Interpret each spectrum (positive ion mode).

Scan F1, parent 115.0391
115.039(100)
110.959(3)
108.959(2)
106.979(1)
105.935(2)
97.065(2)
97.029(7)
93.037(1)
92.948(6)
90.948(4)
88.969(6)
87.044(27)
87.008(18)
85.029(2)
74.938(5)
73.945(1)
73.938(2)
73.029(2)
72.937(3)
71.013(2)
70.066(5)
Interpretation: Precursor loses H2O to 97.029, CO to 87.044, C2H4 to 87.008. Fragments with one fitting formula: 97.029 C5H5O2+, 87.044 C4H7O2+, 87.008 C3H3O3+, 85.029 C4H5O2+, 73.029 C3H5O2+, 71.013 C3H3O2+. RT 7.1 min.

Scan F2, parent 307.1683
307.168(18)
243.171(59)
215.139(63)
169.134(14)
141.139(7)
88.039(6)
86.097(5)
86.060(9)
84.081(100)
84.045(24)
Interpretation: Formula candidates: C13H27N2O4S+ (100% of fragment height). Top candidate: [M+H]+ of C13H26N2O4S. Assuming C13H27N2O4S+: fragment formulas: 243.171 C12H23N2O3+, 215.139 C10H19N2O3+, 169.134 C9H17N2O+, 141.139 C8H17N2+, 88.039 C3H6NO2+, 86.097 C5H12N+, 86.060 C4H8NO+, 84.081 C5H10N+, 84.045 C4H6NO+. RT 7.3 min.

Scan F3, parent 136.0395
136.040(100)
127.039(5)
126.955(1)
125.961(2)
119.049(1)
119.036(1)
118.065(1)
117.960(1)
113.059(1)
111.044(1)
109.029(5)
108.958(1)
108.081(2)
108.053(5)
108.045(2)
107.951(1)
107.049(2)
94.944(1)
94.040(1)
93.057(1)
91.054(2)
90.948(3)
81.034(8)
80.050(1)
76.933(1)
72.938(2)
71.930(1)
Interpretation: Likely formula C7H5NO2 ([M+H]+, ion C7H6NO2+). RT 7.2 min.

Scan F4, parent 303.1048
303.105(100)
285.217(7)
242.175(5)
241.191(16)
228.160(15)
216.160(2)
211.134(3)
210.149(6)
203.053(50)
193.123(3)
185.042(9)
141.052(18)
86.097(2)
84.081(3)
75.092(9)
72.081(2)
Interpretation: Precursor loses C6H10O5 to 141.052. Fragments with one fitting formula: 84.081 C5H10N+, 75.092 C3H11N2+. RT 7.3 min.

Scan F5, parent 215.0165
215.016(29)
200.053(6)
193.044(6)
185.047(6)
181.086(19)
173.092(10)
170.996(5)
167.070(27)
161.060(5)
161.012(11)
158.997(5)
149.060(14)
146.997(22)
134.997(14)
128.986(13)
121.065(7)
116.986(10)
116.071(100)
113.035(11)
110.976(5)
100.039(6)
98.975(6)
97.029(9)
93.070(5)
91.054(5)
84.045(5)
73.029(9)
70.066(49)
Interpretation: Fragments with one fitting formula: 73.029 C3H5O2+. RT 7.2 min.

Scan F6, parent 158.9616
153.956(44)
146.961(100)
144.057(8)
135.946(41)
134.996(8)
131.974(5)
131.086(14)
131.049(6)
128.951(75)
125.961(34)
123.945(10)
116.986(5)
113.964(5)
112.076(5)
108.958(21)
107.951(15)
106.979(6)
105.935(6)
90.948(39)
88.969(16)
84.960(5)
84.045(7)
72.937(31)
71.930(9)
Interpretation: Reads as inorganic or metal-containing ion. RT 7.1 min.

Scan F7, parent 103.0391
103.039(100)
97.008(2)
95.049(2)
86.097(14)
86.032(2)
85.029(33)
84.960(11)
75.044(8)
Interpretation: Precursor loses H2O to 85.029, CO to 75.044. Fragments with one fitting formula: 85.029 C4H5O2+, 75.044 C3H7O2+. RT 7.2 min.

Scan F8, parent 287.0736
287.074(100) [precursor]
269.097(1)
269.063(13) [C10H14NaO7+ (H2O lost)]
269.028(2)
227.090(2)
227.053(20) [C8H12NaO6+ (C2H4O2 lost)]
213.037(3) [C7H10NaO6+ (C3H6O2 lost)]
207.030(1)
181.086(2)
163.039(1) [C9H7O3+]
153.016(12) [C5H6NaO4+]
97.029(2) [C5H5O2+]
85.029(2) [C4H5O2+]
84.081(1)
70.065(2)
Interpretation: Likely formula C10H16O8 ([M+Na]+, ion C10H16NaO8+). RT 7.3 min.

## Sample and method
Organism listed for the study: Solanum lycopersicum
Instrument: Q Exactive
Method: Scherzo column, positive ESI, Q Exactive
Extract: methanol-water (1:1)
Project: Tomato Endophyte Positive Mode
